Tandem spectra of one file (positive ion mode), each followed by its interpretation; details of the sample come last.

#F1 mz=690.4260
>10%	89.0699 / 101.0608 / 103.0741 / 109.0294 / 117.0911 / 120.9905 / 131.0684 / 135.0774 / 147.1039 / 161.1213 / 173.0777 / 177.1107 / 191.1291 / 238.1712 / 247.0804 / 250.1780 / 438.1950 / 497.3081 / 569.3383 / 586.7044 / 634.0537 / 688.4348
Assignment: Fragments with one fitting formula: 89.0699 C3H9N2O+. tR 4.6 min.

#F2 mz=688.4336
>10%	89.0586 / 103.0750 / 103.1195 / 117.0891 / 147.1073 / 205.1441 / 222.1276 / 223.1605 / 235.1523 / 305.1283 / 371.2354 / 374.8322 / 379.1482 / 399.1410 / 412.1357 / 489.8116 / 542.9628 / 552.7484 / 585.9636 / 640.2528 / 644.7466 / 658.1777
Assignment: Fragments with one fitting formula: 89.0586 C4H9O2+. tR 4.6 min.

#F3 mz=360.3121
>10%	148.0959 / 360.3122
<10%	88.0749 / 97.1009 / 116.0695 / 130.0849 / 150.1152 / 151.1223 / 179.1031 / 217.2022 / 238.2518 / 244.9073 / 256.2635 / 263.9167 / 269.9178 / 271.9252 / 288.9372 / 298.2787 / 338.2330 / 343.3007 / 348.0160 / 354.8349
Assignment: Fragments with one fitting formula: 148.0959 C6H14NO3+, 116.0695 C5H10NO2+, 97.1009 C7H13+, 88.0749 C4H10NO+. Tentative formulas, best first: C20H42NO4+ 0.50. tR 5.2 min.

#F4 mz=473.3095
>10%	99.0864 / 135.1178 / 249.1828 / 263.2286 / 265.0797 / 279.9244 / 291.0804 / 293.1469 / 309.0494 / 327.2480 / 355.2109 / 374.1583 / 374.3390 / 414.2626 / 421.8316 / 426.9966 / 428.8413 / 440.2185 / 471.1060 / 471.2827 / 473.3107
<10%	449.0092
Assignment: Losses from the precursor: C6H10O4 to 327.2480. Fragments with one fitting formula: 135.1178 C10H15+. tR 6.0 min.

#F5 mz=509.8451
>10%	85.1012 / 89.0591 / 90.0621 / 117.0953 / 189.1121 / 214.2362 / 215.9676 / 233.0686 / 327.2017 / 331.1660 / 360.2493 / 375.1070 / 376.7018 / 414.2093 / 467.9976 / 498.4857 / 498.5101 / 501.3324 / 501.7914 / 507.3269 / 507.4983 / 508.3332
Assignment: Fragments with one fitting formula: 89.0591 C4H9O2+, 85.1012 C6H13+. tR 6.5 min.

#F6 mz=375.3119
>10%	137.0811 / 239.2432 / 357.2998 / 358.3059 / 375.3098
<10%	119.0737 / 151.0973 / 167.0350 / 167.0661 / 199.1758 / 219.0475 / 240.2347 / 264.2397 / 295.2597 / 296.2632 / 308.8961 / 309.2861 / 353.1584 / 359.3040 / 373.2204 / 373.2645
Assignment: Losses from the precursor: H2O to 357.2998. Tentative composition C21H43O5+. tR 7.0 min.
Chance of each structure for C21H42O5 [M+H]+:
- [2-hydroxy-3-(2-hydroxyethoxy)propyl] hexadecanoate, CCCCCCCCCCCCCCCC(=O)OCC(O)COCCO, p=0.15
- other, p=0.85

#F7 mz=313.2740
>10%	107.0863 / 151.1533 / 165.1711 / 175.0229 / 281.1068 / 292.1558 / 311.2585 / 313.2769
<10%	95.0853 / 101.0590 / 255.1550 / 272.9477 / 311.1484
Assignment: Tentative composition C19H37O3+. Another ion of the same compound would help confirm this. tR 7.1 min.

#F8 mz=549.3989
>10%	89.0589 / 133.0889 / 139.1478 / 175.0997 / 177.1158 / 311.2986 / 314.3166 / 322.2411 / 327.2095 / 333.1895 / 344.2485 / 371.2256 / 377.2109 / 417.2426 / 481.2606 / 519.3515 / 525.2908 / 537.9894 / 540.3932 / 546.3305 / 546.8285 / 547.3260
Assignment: Fragments with one fitting formula: 139.1478 C10H19+, 89.0589 C4H9O2+. tR 7.7 min.

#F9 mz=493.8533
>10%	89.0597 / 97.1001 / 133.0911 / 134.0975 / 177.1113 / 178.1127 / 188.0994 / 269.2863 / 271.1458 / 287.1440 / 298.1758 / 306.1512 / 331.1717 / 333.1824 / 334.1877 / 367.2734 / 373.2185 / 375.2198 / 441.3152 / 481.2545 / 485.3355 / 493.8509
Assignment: Fragments with one fitting formula: 97.1001 C7H13+, 89.0597 C4H9O2+. tR 7.8 min.

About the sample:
Species: Homo sapiens
Acquired on: maXis
Preparation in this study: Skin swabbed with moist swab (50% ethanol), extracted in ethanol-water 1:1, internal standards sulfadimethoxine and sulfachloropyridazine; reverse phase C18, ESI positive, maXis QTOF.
Sample metadata: clinical group: healthy; material: facial skin swab; method: C18 reverse phase, ESI positive, maXis; extract: ethanol-water 1:1
Project: Shiseido skin samples
